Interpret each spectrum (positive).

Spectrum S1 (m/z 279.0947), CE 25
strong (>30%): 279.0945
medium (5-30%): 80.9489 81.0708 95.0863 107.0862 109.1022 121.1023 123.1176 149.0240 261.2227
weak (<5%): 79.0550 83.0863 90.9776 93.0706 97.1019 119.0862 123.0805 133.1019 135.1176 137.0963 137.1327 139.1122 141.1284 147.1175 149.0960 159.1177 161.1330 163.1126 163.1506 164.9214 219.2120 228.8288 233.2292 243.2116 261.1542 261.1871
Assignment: Ion formula probably C18H16OP+. This spectrum alone may not be enough to confirm it. The spectrum may be mixed. RT = 1411 s

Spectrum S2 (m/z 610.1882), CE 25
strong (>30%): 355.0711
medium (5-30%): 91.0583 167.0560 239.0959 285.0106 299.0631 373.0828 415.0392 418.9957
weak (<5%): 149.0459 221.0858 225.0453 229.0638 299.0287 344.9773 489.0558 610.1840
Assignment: Reads as siloxane background ion. RT = 1411 s

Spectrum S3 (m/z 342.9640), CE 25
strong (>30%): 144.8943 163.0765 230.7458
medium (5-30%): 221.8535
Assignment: Reads as inorganic or metal-containing ion. The spectrum may be mixed. RT = 1411 s

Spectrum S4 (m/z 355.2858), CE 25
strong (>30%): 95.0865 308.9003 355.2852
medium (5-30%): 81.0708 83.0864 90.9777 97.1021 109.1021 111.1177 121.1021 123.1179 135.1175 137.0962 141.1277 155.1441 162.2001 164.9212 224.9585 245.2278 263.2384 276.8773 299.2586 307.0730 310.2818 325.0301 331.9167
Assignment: Fragments with one fitting formula: 155.1441 C10H19O+, 135.1175 C10H15+, 123.1179 C9H15+, 121.1021 C9H13+, 111.1177 C8H15+, 109.1021 C8H13+, 97.1021 C7H13+, 95.0865 C7H11+, 83.0864 C6H11+, 81.0708 C6H9+. No confident formula. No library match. RT = 1412 s

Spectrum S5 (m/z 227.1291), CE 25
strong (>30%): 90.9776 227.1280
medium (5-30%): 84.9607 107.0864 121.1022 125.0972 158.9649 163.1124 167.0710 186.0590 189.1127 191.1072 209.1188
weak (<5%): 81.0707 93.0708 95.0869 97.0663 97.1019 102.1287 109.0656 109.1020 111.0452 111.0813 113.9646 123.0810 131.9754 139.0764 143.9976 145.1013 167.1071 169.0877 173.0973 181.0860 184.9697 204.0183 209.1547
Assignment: Ion formula probably C12H19O4+. Much of the strong signal is not assigned to this ion. The spectrum may be mixed. RT = 1411 s

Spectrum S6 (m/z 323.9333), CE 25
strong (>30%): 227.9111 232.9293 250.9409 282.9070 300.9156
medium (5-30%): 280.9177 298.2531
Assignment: Reads as inorganic or metal-containing ion. RT = 1410 s

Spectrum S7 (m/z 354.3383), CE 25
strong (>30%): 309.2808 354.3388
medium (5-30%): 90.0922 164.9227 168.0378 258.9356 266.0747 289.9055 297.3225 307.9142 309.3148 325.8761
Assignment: Composition C22H44NO2+; not identified further. This scan alone may not settle the call. RT = 1411 s

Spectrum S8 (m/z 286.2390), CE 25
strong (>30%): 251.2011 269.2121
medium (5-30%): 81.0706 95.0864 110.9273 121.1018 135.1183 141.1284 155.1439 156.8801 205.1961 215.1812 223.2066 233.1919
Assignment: Likely formula C16H28O3 ([M+NH4]+, ion C16H32NO3+). RT = 1412 s

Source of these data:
Species: Mus musculus
MS platform: Thermo Q Exactive Plus Orbitrap
Time: 16 weeks
Method: positive mode, reversed phase C18
Genotype: wild type
Material: liver
Treatment: normal diet
Sample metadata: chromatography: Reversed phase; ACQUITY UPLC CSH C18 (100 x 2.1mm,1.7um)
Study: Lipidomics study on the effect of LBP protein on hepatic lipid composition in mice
